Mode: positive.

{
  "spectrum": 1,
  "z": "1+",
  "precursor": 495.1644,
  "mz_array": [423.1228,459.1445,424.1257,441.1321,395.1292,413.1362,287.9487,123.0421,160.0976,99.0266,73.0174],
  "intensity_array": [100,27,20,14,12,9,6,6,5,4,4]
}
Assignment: Tentative composition C27H27O9+. Another ion of the same compound would help confirm this. Confidence 0.89. Retention time: 215 s.
Peak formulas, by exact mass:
  m/z 395.1292 C26H19O4+
  m/z 423.1228 C27H19O5+ (loss of H8O4)
  m/z 441.1321 C27H21O6+ (loss of 3 H2O)
  m/z 459.1445 C27H23O7+ (loss of 2 H2O)

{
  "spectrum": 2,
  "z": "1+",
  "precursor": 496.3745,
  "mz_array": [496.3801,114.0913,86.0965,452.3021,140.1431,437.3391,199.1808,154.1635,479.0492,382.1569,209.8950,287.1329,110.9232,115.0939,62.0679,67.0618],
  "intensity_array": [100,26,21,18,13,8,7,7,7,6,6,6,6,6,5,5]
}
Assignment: Low-mass fragments fit 140.1431 C9H18N+, 114.0913 C6H12NO+, 86.0965 C5H12N+. No formula scored well. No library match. Retention time: 221 s.

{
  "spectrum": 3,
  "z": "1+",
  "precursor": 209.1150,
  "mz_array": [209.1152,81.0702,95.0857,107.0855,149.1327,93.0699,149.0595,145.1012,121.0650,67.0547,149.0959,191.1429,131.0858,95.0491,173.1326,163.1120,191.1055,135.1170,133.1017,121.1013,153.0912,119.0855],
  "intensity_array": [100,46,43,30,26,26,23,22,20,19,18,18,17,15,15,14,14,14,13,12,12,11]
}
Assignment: Tentative composition C10H18NaO3+. The call may need more than this one scan. Confidence 0.72. Retention time: 223 s.
Peak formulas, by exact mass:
  m/z 67.0547 C5H7+
  m/z 81.0702 C6H9+
  m/z 93.0699 C7H9+
  m/z 95.0491 C6H7O+
  m/z 95.0857 C7H11+
  m/z 107.0855 C8H11+
  m/z 119.0855 C9H11+ (loss of CH7NaO3)
  m/z 121.0650 C8H9O+ (loss of C2H9NaO2)
  m/z 121.1013 C9H13+ (loss of CH5NaO3)
  m/z 131.0858 C10H11+ (loss of H7NaO3)
  m/z 133.1017 C10H13+ (loss of H5NaO3)
  m/z 135.1170 C10H15+ (loss of H3NaO3)
  m/z 149.0959 C10H13O+ (loss of H5NaO2)
  m/z 153.0912 C9H13O2+ (loss of CH5NaO)
  m/z 209.1152 C10H18NaO3+ precursor

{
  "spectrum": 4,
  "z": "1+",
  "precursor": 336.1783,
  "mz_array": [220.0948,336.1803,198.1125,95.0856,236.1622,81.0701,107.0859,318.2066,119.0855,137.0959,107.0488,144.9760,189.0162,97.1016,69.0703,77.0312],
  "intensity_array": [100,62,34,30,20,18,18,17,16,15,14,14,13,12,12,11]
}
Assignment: Tentative composition C16H27NNaO5+. Another ion of the same compound would help confirm this. Confidence 0.55. Retention time: 236 s.
Peak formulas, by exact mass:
  m/z 69.0703 C5H9+
  m/z 81.0701 C6H9+
  m/z 95.0856 C7H11+
  m/z 97.1016 C7H13+
  m/z 107.0488 C7H7O+
  m/z 107.0859 C8H11+
  m/z 119.0855 C9H11+
  m/z 137.0959 C9H13O+
  m/z 198.1125 C10H16NO3+
  m/z 220.0948 C10H15NNaO3+
  m/z 236.1622 C12H23NNaO2+
  m/z 336.1803 C16H27NNaO5+ precursor

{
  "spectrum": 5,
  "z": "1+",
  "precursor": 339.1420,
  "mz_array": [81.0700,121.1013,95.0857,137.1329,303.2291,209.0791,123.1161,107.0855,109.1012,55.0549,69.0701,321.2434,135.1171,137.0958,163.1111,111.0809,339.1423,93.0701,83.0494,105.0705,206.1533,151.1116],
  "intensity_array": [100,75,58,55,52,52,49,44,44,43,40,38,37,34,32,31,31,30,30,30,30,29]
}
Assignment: Precursor loses C6H8O6 to 163.1111. Low-mass fragments fit 151.1116 C10H15O+, 137.1329 C10H17+, 137.0958 C9H13O+, 135.1171 C10H15+, 121.1013 C9H13+, 111.0809 C7H11O+, 109.1012 C8H13+, 107.0855 C8H11+, 95.0857 C7H11+, 93.0701 C7H9+, 83.0494 C5H7O+, 81.0700 C6H9+, 69.0701 C5H9+. No formula scored well. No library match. Retention time: 241 s.

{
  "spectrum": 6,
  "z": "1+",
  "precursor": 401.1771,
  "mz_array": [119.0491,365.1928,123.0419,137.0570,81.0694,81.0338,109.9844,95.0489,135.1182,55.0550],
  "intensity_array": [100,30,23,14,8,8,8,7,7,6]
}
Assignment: Low-mass fragments fit 95.0489 C6H7O+, 81.0694 C6H9+, 81.0338 C5H5O+. Ranked ion formulas (unconfirmed): C17H30NaO9+ 0.09. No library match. Retention time: 256 s.

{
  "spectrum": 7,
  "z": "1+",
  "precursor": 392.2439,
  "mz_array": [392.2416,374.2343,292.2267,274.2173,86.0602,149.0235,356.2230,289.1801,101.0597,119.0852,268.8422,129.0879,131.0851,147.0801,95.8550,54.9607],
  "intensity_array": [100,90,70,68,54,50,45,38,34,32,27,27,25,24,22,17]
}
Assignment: Precursor loses H2O to 374.2343, 2 H2O to 356.2230. Low-mass fragments fit 147.0801 C10H11O+, 131.0851 C10H11+, 119.0852 C9H11+, 101.0597 C5H9O2+, 86.0602 C4H8NO+. No formula scored well. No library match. Retention time: 263 s.

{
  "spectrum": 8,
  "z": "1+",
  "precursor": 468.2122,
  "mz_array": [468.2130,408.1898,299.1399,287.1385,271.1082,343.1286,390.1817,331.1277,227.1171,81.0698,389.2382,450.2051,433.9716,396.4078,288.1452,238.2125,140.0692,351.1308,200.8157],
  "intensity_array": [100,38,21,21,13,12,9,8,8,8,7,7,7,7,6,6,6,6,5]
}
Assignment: Ion C25H30N3O6+, likely [M+H]+ of C25H29N3O6; structure open. Class: Tetrapyrroles and derivatives. Confidence 0.94. Retention time: 267 s.
Peak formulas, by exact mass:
  m/z 81.0698 C6H9+
  m/z 227.1171 C14H15N2O+
  m/z 271.1082 C15H15N2O3+
  m/z 287.1385 C16H19N2O3+
  m/z 288.1452 C13H22NO6+
  m/z 299.1399 C17H19N2O3+
  m/z 343.1286 C18H19N2O5+
  m/z 390.1817 C23H24N3O3+ (loss of C2H6O3)
  m/z 468.2130 C25H30N3O6+ precursor
Ranked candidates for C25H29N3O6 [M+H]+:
  CCC1=C(C)C(=Cc2[nH]c(C=C3NC(=O)C(C)=C3CCC(=O)O)c(CCC(=O)O)c2C)NC1=O (in silico): 10%
  CCC1=C(C)C(=O)NC1=Cc1[nH]c(C=C2NC(=O)C(C)=C2CCC(=O)O)c(CCC(=O)O)c1C (in silico): 3%
  other: 87%

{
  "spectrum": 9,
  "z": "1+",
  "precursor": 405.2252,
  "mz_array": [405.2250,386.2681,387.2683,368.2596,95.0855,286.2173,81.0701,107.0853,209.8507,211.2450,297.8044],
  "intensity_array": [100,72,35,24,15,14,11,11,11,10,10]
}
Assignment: Low-mass fragments fit 107.0853 C8H11+, 95.0855 C7H11+, 81.0701 C6H9+. No formula scored well. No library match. Retention time: 275 s.

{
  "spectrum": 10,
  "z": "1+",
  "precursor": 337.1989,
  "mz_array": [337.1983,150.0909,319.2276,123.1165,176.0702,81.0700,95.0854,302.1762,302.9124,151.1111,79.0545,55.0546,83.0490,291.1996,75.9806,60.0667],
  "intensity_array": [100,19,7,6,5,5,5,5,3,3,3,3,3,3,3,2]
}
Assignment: Low-mass fragments fit 123.1165 C9H15+, 95.0854 C7H11+, 83.0490 C5H7O+, 81.0700 C6H9+, 79.0545 C6H7+, 55.0546 C4H7+. No formula scored well. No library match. Retention time: 284 s.

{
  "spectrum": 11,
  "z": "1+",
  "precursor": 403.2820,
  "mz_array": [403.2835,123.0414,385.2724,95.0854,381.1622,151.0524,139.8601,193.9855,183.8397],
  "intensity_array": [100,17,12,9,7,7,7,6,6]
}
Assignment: Tentative composition C23H40NaO4+. Confidence 0.68. Retention time: 329 s.
Peak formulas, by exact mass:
  m/z 95.0854 C7H11+
  m/z 123.0414 C5H8NaO2+
  m/z 385.2724 C23H38NaO3+ (loss of H2O)
  m/z 403.2835 C23H40NaO4+ precursor

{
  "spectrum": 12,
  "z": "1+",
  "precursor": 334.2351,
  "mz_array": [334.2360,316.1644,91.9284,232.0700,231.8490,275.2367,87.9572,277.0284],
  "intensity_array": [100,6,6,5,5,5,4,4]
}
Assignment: Tentative composition C18H33NNaO3+. Another ion of the same compound would help confirm this. Retention time: 358 s.

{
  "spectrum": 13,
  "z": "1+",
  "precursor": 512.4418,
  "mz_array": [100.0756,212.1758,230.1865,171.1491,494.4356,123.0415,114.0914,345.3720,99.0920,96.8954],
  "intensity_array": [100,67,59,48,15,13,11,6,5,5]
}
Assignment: Tentative composition C29H58N3O4+. Confidence 0.74. Retention time: 359 s.
Peak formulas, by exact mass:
  m/z 99.0920 C5H11N2+
  m/z 100.0756 C5H10NO+
  m/z 114.0914 C6H12NO+
  m/z 171.1491 C9H19N2O+
  m/z 212.1758 C11H22N3O+
  m/z 230.1865 C11H24N3O2+

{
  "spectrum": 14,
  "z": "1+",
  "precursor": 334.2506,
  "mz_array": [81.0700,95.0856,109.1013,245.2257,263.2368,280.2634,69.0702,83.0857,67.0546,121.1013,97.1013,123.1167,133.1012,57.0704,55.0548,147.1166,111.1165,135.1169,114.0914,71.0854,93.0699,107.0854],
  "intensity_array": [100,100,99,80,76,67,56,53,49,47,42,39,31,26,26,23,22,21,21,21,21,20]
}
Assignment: Low-mass fragments fit 147.1166 C11H15+, 135.1169 C10H15+, 133.1012 C10H13+, 123.1167 C9H15+, 121.1013 C9H13+, 114.0914 C6H12NO+, 111.1165 C8H15+, 109.1013 C8H13+, 107.0854 C8H11+, 97.1013 C7H13+, 95.0856 C7H11+, 93.0699 C7H9+, 83.0857 C6H11+, 81.0700 C6H9+, 71.0854 C5H11+, 69.0702 C5H9+, 67.0546 C5H7+, 57.0704 C4H9+. No formula scored well. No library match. Retention time: 391 s.

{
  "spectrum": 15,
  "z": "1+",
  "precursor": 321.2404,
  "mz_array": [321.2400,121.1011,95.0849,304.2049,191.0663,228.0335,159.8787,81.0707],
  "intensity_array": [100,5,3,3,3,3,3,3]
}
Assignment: Composition C18H34NaO3+; not identified further. Another ion of the same compound would help confirm this. Retention time: 417 s.

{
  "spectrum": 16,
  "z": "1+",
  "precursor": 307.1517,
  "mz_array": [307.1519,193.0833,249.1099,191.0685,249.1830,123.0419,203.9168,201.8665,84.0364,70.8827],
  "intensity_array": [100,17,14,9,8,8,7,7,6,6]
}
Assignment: Tentative composition C15H24NaO5+. Confidence 0.87. Retention time: 435 s.
Peak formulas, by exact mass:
  m/z 123.0419 C5H8NaO2+
  m/z 191.0685 C9H12NaO3+
  m/z 193.0833 C9H14NaO3+
  m/z 249.1099 C12H18NaO4+ (loss of C3H6O)
  m/z 307.1519 C15H24NaO5+ precursor

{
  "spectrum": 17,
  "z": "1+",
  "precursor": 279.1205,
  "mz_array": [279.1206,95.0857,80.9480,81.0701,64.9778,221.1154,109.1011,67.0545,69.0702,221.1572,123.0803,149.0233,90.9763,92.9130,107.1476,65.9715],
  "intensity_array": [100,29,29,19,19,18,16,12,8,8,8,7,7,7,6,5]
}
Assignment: Low-mass fragments fit 123.0803 C8H11O+, 109.1011 C8H13+, 95.0857 C7H11+, 81.0701 C6H9+, 69.0702 C5H9+, 67.0545 C5H7+. No formula scored well. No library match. Retention time: 449 s.

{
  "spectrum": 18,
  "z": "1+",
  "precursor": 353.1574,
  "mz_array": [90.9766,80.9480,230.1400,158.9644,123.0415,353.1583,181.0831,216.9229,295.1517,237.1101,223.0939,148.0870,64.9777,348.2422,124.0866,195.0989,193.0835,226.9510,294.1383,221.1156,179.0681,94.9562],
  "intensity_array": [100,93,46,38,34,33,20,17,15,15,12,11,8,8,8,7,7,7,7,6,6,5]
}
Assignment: Low-mass fragments fit 148.0870 C8H10N3+, 124.0866 C6H10N3+. No formula scored well. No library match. Retention time: 708 s.

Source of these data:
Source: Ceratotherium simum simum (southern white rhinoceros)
MS platform: Q Exactive
Study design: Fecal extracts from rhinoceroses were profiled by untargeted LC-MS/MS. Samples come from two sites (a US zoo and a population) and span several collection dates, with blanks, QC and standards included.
Sex: female
Latitude and longitude as deposited: 32.88 N, 117.23 W
Material: feces
Method: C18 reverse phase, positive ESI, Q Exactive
Health: healthy
Extract: methanol-water (1:1)
Setting: zoo
Title: SD Zoo - Rhino fecal samples 2019
